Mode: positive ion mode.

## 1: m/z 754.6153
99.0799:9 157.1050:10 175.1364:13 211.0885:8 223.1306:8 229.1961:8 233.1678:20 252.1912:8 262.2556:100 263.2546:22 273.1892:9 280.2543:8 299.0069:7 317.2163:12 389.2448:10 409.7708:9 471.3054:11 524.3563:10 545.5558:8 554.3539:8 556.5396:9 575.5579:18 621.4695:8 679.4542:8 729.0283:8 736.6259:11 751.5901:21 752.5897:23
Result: Ion formula probably C44H84NO8+. This scan alone may not settle the call. Much of the strong signal is not assigned to this ion. tR 747 s.

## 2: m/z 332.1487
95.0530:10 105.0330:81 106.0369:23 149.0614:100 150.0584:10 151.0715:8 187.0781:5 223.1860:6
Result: Ion formula C18H22NO5+; adduct and structure open. This scan alone may not settle the call. Much of the strong signal is not assigned to this ion. tR 718 s.

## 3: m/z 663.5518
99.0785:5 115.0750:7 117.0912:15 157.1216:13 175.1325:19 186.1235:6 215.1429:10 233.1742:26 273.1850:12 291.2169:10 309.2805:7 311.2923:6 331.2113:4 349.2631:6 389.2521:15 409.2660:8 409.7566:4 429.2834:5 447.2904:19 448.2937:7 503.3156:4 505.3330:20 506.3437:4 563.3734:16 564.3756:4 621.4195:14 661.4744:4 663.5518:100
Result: Ion formula probably C41H75O6+. This scan alone may not settle the call. tR 729 s.

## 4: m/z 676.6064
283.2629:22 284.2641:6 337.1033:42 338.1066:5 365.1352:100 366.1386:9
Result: Ion formula probably C39H82NO7+. tR 722 s.

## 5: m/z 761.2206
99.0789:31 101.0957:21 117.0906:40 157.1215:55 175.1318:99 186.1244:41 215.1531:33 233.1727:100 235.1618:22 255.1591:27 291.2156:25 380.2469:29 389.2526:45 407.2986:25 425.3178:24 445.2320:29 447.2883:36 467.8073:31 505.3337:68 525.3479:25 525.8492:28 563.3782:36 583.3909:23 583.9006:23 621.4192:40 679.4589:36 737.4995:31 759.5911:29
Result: Low-mass fragments fit 101.0957 C6H13O+. tR 750 s.

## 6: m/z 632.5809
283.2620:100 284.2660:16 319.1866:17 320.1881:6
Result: [M+NH4]+ of C37H74O6; a weak lead is CCCCCCCCCCCCCCCC(=O)OCCOCCOCCOCCOCCCCCCCCCCCCC or something close to it. Likely class: Fatty Acyls. tR 720 s.
Candidates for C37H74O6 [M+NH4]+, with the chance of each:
  CCCCCCCCCCCCCCCC(=O)OCCOCCOCCOCCOCCCCCCCCCCCCC 0.39
  something else 0.61
Peak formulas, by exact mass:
  283.2620 = C18H35O2+

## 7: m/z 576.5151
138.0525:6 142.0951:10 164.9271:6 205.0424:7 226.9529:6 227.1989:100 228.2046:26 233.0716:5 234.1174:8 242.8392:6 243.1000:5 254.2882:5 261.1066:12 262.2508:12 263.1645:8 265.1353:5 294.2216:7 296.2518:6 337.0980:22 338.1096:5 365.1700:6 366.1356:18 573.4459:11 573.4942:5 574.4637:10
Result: Ion formula probably C33H70NO6+. This scan alone may not settle the call. tR 717 s.
Candidates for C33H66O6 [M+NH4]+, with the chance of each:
  2-[2-[2-(2-tridecoxyethoxy)ethoxy]ethoxy]ethyl dodecanoate, CCCCCCCCCCCCCOCCOCCOCCOCCOC(=O)CCCCCCCCCCC 0.26
  something else 0.74
Peak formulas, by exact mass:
  227.1989 = C14H27O2+
  262.2508 = C18H32N+

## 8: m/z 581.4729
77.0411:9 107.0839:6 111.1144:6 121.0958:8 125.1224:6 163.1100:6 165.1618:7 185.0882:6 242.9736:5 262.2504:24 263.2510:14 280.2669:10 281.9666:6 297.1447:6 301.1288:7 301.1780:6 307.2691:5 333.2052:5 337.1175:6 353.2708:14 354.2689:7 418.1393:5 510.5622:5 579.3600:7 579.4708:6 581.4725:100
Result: Ion formula probably C33H66NaO6+. This ion alone may not settle the call. tR 721 s.

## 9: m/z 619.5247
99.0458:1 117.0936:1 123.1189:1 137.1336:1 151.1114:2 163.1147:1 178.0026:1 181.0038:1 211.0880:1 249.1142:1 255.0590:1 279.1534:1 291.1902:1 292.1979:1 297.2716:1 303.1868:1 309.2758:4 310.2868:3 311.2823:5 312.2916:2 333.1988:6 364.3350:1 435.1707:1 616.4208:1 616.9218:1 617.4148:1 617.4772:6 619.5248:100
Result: Ion formula probably C39H71O5+. This scan alone may not settle the call. tR 740 s.

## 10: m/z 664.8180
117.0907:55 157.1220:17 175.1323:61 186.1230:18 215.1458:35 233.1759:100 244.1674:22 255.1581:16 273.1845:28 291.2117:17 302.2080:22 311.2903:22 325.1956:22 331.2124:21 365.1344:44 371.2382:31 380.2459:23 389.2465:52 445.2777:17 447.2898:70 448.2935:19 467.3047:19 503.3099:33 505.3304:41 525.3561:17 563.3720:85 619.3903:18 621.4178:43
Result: Low-mass fragments fit 157.1220 C9H17O2+, 117.0907 C6H13O2+. tR 723 s.

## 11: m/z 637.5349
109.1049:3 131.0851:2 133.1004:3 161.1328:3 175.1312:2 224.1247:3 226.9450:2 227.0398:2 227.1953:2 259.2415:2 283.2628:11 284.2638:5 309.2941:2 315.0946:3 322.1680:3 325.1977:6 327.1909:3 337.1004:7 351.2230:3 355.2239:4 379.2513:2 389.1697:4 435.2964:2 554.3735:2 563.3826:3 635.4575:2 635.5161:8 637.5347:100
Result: Ion formula probably C39H73O6+. This scan alone may not settle the call. tR 735 s.

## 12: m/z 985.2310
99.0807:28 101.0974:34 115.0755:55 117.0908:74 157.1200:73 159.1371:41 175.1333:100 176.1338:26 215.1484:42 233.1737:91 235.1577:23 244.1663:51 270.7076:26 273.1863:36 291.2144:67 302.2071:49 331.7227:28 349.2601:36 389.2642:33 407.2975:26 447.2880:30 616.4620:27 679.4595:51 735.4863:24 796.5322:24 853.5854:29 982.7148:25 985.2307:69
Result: Low-mass fragments fit 117.0908 C6H13O2+, 115.0755 C6H11O2+, 99.0807 C6H11O+. tR 728 s.

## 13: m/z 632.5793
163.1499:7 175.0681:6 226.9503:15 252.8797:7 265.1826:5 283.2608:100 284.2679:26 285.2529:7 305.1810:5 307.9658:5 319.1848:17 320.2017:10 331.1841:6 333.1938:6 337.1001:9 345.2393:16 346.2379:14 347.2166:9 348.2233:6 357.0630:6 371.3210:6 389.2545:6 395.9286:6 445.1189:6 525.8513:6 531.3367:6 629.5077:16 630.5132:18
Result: Ion formula C37H78NO6+; adduct and structure open. This scan alone may not settle the call. tR 754 s.

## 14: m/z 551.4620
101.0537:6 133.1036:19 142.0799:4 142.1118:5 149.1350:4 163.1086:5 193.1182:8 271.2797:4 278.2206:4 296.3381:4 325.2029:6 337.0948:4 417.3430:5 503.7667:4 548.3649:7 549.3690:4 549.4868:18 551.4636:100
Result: Ion formula probably C32H64NaO5+. This ion alone may not settle the call. tR 749 s.

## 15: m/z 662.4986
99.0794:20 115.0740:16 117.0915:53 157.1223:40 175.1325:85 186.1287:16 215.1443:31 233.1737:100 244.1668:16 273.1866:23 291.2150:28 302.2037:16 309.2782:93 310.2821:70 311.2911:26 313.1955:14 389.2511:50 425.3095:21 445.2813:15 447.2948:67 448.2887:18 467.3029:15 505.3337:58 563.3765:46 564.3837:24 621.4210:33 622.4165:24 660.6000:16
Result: Low-mass fragments fit 157.1223 C9H17O2+, 117.0915 C6H13O2+. tR 730 s.

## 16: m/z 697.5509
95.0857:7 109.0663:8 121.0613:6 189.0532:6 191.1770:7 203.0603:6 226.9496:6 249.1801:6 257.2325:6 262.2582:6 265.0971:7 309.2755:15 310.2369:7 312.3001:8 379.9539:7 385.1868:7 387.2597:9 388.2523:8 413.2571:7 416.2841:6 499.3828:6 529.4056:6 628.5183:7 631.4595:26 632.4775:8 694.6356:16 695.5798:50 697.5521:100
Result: Low-mass fragments fit 95.0857 C7H11+. tR 733 s.

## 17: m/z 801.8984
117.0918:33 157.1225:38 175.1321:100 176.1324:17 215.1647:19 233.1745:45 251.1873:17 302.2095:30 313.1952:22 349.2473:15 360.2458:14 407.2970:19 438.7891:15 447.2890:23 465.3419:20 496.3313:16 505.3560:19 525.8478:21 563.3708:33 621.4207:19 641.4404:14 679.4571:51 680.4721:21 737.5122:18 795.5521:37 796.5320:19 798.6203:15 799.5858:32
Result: Low-mass fragments fit 157.1225 C9H17O2+. tR 736 s.

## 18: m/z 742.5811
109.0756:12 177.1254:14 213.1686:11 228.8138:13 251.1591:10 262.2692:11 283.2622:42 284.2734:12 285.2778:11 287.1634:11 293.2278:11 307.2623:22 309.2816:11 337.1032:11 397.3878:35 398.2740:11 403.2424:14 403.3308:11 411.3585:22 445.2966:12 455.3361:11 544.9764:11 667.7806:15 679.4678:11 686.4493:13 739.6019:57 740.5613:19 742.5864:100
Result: Low-mass fragments fit 109.0756 C6H9N2+. tR 744 s.

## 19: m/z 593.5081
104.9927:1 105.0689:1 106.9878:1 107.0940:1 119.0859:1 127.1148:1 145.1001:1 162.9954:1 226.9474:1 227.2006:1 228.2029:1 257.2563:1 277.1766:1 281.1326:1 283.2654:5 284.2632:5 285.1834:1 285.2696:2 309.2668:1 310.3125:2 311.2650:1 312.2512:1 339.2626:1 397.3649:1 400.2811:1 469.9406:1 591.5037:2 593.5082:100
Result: Ion formula probably C35H70NaO5+. This ion alone may not settle the call. tR 734 s.

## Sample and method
Organism: Homo sapiens
MS platform: maXis
Study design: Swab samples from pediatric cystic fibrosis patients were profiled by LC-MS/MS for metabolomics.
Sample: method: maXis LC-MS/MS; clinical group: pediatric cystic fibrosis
Study: Pediatric CF samples
Accession: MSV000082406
